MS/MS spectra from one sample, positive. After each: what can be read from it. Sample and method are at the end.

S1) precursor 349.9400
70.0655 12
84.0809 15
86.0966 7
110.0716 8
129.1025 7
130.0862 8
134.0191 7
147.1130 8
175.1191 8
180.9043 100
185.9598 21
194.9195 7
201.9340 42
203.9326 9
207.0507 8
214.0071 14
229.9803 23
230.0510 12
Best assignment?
By mass alone: 147.1130 C6H15N2O2+, 130.0862 C6H12NO2+, 110.0716 C5H8N3+, 86.0966 C5H12N+, 84.0809 C5H10N+, 70.0655 C4H8N+. RT = 14 s

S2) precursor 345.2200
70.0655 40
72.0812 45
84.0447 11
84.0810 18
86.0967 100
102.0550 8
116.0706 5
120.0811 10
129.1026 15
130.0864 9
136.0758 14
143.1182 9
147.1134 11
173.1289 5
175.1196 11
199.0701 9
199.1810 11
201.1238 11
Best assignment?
Candidate ion formulas, none certain: C17H33N2O3S+ (score 0.10, explains 86%). By mass alone: 173.1289 C8H17N2O2+, 147.1134 C6H15N2O2+, 143.1182 C7H15N2O+, 136.0758 C8H10NO+, 130.0864 C6H12NO2+, 120.0811 C8H10N+, 116.0706 C5H10NO2+, 102.0550 C4H8NO2+, 86.0967 C5H12N+, 84.0810 C5H10N+, 84.0447 C4H6NO+, 72.0812 C4H10N+, 70.0655 C4H8N+. RT = 69 s

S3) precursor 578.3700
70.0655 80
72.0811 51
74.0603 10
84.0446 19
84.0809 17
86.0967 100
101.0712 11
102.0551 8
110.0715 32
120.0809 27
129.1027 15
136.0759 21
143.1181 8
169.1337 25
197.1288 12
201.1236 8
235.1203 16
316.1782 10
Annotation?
Candidate ion formulas, none certain: C33H48N5O4+ (score 0.22, explains 98%). By mass alone: 169.1337 C9H17N2O+, 143.1181 C7H15N2O+, 136.0759 C8H10NO+, 120.0809 C8H10N+, 110.0715 C5H8N3+, 102.0551 C4H8NO2+, 101.0712 C4H9N2O+, 86.0967 C5H12N+, 84.0809 C5H10N+, 84.0446 C4H6NO+, 74.0603 C3H8NO+, 72.0811 C4H10N+, 70.0655 C4H8N+. RT = 165 s

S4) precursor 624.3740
70.0655 88 C4H8N+
72.0812 45 C4H10N+
84.0446 20 C4H6NO+
84.0811 20 C5H10N+
86.0966 100 C5H12N+
102.0552 10 C4H8NO2+
104.0532 11
110.0714 34 C5H8N3+
120.0812 26 C8H10N+
129.1027 16
136.0757 22 C8H10NO+
173.1286 12 C8H17N2O2+
187.1079 16 C8H15N2O3+
201.1238 11 C9H17N2O3+
221.1039 22 C10H13N4O2+
249.0989 34 C11H13N4O3+
267.1087 35
380.1919 18
What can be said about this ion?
Ion C29H50N7O8+, likely [M+H]+ of C29H49N7O8; structure open. Estimated probability 0.87. RT = 173 s

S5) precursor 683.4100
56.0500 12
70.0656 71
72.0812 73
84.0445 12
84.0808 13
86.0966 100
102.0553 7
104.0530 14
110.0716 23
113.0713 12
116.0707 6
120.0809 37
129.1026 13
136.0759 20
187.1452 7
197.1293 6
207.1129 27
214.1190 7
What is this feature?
By mass alone: 136.0759 C8H10NO+, 120.0809 C8H10N+, 116.0707 C5H10NO2+, 113.0713 C5H9N2O+, 110.0716 C5H8N3+, 102.0553 C4H8NO2+, 86.0966 C5H12N+, 84.0808 C5H10N+, 84.0445 C4H6NO+, 72.0812 C4H10N+, 70.0656 C4H8N+, 56.0500 C3H6N+. RT = 181 s

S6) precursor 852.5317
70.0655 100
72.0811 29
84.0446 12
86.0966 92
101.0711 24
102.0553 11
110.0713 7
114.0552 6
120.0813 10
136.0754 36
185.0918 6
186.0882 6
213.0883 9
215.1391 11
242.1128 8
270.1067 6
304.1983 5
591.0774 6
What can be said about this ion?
By mass alone: 120.0813 C8H10N+, 114.0552 C5H8NO2+, 110.0713 C5H8N3+, 102.0553 C4H8NO2+, 101.0711 C4H9N2O+, 86.0966 C5H12N+, 84.0446 C4H6NO+, 72.0811 C4H10N+, 70.0655 C4H8N+. RT = 204 s

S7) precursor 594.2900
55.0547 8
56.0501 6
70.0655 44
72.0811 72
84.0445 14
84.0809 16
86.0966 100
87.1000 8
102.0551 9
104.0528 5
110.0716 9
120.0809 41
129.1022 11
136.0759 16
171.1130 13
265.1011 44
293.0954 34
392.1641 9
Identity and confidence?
By mass alone: 171.1130 C8H15N2O2+, 136.0759 C8H10NO+, 120.0809 C8H10N+, 110.0716 C5H8N3+, 102.0551 C4H8NO2+, 86.0966 C5H12N+, 84.0809 C5H10N+, 84.0445 C4H6NO+, 72.0811 C4H10N+, 70.0655 C4H8N+, 56.0501 C3H6N+, 55.0547 C4H7+. RT = 218 s

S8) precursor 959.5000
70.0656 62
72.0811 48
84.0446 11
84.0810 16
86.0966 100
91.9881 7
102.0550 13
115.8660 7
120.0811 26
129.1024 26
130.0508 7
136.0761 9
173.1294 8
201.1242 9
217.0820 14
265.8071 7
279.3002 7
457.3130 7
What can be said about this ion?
By mass alone: 136.0761 C8H10NO+, 120.0811 C8H10N+, 102.0550 C4H8NO2+, 86.0966 C5H12N+, 84.0810 C5H10N+, 84.0446 C4H6NO+, 72.0811 C4H10N+, 70.0656 C4H8N+. RT = 228 s

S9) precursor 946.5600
70.0654 54 C4H8N+
72.0811 56 C4H10N+
84.0446 14 C4H6NO+
84.0809 37 C5H10N+
86.0967 100 C5H12N+
88.0396 10 C3H6NO2+
101.0716 7 C4H9N2O+
110.0715 10 C5H8N3+
120.0811 35 C8H10N+
129.1023 14
136.0752 10 C8H10NO+
159.0922 10 C10H11N2+
177.8369 7
199.0723 7
235.9917 8
326.7191 8
587.4497 8 C29H59N6O6+
795.9691 8
Best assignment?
Ion C46H76N9O12+, likely [2M+NH4]+ of C23H36N4O6; structure open. Another ion of the same compound would help confirm this. Estimated probability 0.76. RT = 242 s

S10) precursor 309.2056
67.0546 18 C5H7+
79.0545 20 C6H7+
81.0699 35 C6H9+
93.0699 18 C7H9+
97.1012 22 C7H13+
105.0697 7 C8H9+
107.0490 8 C7H7O+
107.0856 21 C8H11+
109.0649 17 C7H9O+
121.1012 39 C9H13+
125.0964 22 C8H13O+
135.1163 8 C10H15+
144.0809 100
189.1117 7 C9H17O4+
228.0486 7
273.1866 10
291.1966 21 C18H27O3+ (loss of H2O)
309.2088 21 C18H29O4+ precursor
What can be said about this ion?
Composition C18H29O4+; not identified further. Estimated probability 1.00. RT = 246 s

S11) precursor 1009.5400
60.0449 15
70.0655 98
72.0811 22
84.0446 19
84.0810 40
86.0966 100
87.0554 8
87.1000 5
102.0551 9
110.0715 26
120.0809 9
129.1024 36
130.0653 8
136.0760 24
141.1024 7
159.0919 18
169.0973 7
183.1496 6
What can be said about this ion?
By mass alone: 169.0973 C8H13N2O2+, 159.0919 C10H11N2+, 141.1024 C7H13N2O+, 136.0760 C8H10NO+, 130.0653 C9H8N+, 120.0809 C8H10N+, 110.0715 C5H8N3+, 102.0551 C4H8NO2+, 87.0554 C3H7N2O+, 86.0966 C5H12N+, 84.0810 C5H10N+, 84.0446 C4H6NO+, 72.0811 C4H10N+, 70.0655 C4H8N+, 60.0449 C2H6NO+. RT = 264 s

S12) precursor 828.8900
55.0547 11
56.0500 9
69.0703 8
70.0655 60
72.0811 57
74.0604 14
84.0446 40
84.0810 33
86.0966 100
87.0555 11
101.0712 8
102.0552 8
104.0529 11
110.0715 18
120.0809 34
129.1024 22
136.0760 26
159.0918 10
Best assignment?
By mass alone: 159.0918 C10H11N2+, 136.0760 C8H10NO+, 120.0809 C8H10N+, 110.0715 C5H8N3+, 102.0552 C4H8NO2+, 101.0712 C4H9N2O+, 87.0555 C3H7N2O+, 86.0966 C5H12N+, 84.0810 C5H10N+, 84.0446 C4H6NO+, 74.0604 C3H8NO+, 72.0811 C4H10N+, 70.0655 C4H8N+, 69.0703 C5H9+, 56.0500 C3H6N+, 55.0547 C4H7+. RT = 285 s

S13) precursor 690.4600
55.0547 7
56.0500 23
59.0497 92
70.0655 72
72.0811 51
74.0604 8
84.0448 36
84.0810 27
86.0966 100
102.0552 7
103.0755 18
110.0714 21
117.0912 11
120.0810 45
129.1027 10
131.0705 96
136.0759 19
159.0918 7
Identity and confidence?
By mass alone: 159.0918 C10H11N2+, 136.0759 C8H10NO+, 131.0705 C6H11O3+, 120.0810 C8H10N+, 117.0912 C6H13O2+, 110.0714 C5H8N3+, 103.0755 C5H11O2+, 102.0552 C4H8NO2+, 86.0966 C5H12N+, 84.0810 C5H10N+, 84.0448 C4H6NO+, 74.0604 C3H8NO+, 72.0811 C4H10N+, 70.0655 C4H8N+, 59.0497 C3H7O+, 56.0500 C3H6N+, 55.0547 C4H7+. RT = 286 s

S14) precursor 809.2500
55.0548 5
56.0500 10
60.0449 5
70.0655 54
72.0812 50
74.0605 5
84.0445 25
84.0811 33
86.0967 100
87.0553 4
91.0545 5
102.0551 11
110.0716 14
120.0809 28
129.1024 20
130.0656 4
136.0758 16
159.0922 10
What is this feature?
By mass alone: 159.0922 C10H11N2+, 136.0758 C8H10NO+, 120.0809 C8H10N+, 110.0716 C5H8N3+, 102.0551 C4H8NO2+, 86.0967 C5H12N+, 84.0811 C5H10N+, 84.0445 C4H6NO+, 74.0605 C3H8NO+, 72.0812 C4H10N+, 70.0655 C4H8N+, 56.0500 C3H6N+, 55.0548 C4H7+. RT = 288 s

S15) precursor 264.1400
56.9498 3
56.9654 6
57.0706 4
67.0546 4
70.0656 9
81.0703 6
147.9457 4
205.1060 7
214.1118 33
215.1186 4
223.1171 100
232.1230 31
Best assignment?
By mass alone: 81.0703 C6H9+, 70.0656 C4H8N+. RT = 291 s

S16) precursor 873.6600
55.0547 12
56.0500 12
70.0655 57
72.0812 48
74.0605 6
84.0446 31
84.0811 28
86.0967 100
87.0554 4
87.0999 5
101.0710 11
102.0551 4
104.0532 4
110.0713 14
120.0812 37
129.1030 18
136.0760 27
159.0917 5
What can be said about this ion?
By mass alone: 136.0760 C8H10NO+, 120.0812 C8H10N+, 110.0713 C5H8N3+, 101.0710 C4H9N2O+, 86.0967 C5H12N+, 84.0811 C5H10N+, 84.0446 C4H6NO+, 74.0605 C3H8NO+, 72.0812 C4H10N+, 70.0655 C4H8N+, 56.0500 C3H6N+, 55.0547 C4H7+. RT = 295 s

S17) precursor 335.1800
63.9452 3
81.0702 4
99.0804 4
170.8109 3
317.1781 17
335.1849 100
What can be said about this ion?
By mass alone: 99.0804 C6H11O+, 81.0702 C6H9+. RT = 297 s

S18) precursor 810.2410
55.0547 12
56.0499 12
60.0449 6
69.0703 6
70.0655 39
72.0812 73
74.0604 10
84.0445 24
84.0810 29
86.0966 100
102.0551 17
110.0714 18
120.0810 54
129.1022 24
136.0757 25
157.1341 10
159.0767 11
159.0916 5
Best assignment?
By mass alone: 159.0916 C10H11N2+, 159.0767 C6H11N2O3+, 157.1341 C8H17N2O+, 136.0757 C8H10NO+, 120.0810 C8H10N+, 110.0714 C5H8N3+, 102.0551 C4H8NO2+, 86.0966 C5H12N+, 84.0810 C5H10N+, 84.0445 C4H6NO+, 74.0604 C3H8NO+, 72.0812 C4H10N+, 70.0655 C4H8N+, 69.0703 C5H9+, 60.0449 C2H6NO+, 56.0499 C3H6N+, 55.0547 C4H7+. RT = 301 s

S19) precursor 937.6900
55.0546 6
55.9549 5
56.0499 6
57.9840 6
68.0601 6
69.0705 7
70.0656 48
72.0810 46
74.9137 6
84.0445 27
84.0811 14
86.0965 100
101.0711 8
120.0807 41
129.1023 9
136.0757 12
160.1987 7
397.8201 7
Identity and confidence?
By mass alone: 136.0757 C8H10NO+, 120.0807 C8H10N+, 101.0711 C4H9N2O+, 86.0965 C5H12N+, 84.0811 C5H10N+, 84.0445 C4H6NO+, 72.0810 C4H10N+, 70.0656 C4H8N+, 69.0705 C5H9+, 56.0499 C3H6N+, 55.0546 C4H7+. RT = 338 s

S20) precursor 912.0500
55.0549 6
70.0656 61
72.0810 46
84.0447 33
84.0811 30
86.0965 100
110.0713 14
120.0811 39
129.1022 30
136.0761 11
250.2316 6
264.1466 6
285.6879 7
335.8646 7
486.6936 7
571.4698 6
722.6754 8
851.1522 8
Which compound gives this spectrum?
By mass alone: 136.0761 C8H10NO+, 120.0811 C8H10N+, 110.0713 C5H8N3+, 86.0965 C5H12N+, 84.0811 C5H10N+, 84.0447 C4H6NO+, 72.0810 C4H10N+, 70.0656 C4H8N+. RT = 348 s

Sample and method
Organism or sample type: Mus musculus
Instrument: Q Exactive
Study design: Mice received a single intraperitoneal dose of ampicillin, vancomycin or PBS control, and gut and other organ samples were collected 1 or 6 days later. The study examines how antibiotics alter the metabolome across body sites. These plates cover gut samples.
Sample metadata: method: reverse phase C18, positive ESI, Q Exactive; extract: methanol-water (1:1); material: caecum
Project: ABX 3D Mouse Plates 1-16
Repository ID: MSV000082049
